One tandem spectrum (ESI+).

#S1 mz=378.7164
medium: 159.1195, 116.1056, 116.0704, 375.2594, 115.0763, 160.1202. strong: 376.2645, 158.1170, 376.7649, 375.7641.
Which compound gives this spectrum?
By mass alone: 116.0704 C5H10NO2+, 115.0763 C6H11O2+. No confident formula. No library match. It comes off at 4.1 min.

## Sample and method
Sample origin: Homo sapiens
Mass spectrometer: maXis
Clinical group: cystic fibrosis
Extract: ethyl acetate:methanol:water 2:2:1
Material: lung tissue
Study: Cystic Fibrosis Human lung tissue
MassIVE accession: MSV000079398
